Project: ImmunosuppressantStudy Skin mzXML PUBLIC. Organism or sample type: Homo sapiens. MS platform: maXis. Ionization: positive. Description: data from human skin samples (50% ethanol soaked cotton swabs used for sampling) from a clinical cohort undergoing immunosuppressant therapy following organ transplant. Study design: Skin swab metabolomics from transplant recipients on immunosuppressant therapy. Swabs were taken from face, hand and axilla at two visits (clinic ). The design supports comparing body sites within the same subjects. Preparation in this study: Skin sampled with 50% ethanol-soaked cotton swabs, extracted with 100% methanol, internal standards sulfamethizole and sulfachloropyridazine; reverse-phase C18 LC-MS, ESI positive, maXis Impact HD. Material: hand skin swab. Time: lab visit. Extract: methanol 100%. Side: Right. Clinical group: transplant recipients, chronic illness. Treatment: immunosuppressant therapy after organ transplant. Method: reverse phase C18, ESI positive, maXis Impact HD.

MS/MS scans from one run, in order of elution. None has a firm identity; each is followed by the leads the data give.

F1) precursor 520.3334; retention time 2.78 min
- abundant [>33%]: 89.061, 133.087
- less abundant [8-33%]: 87.047, 177.113, 219.104 [C16H13N+•], 221.139, 503.309 [C22H47O12+ loss of NH3]
- low abundance [<8%]: 99.045, 119.085 [C9H11+], 127.080, 131.072, 134.091, 163.039 [C9H7O3+], 220.031 [C3H10NO10+], 223.090, 265.160 [C19H21O+], 279.127, 283.177 [C12H27O7+ from *OCCOCCOCCOCCOCCOCCO], 285.123, 307.152, 309.202, 321.171, 371.231, 386.118, 415.254 [C18H39O10+ from *OCCOCCOCCOCCOCCOCCOCCOCCOCCO], 504.315, 505.317, 520.340
Call: Likely undecaethylene glycol, OCCOCCOCCOCCOCCOCCOCCOCCOCCOCCOCCO (C22H46O12, [M+NH4]+). Confidence 0.89.
Candidates for C22H46O12 [M+NH4]+, with the chance of each: undecaethylene glycol, OCCOCCOCCOCCOCCOCCOCCOCCOCCOCCOCCO: 0.89; none of these: 0.11

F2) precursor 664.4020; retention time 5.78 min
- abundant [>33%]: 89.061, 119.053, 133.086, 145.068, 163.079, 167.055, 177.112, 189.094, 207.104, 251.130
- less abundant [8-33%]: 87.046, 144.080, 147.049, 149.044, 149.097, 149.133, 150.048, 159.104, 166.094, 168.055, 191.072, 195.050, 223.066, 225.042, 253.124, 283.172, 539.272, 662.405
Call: Small ions: 149.133 C11H17+, 149.097 C10H13O+. No confident formula. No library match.

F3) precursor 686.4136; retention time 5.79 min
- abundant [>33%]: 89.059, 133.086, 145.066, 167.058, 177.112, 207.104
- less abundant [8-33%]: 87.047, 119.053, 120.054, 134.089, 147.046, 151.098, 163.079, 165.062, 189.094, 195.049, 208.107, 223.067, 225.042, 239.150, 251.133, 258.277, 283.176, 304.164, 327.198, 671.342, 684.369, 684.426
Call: Small ions: 89.059 C4H9O2+. Possible markers: 89.059 (polyethylene glycol unit). No confident formula. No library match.
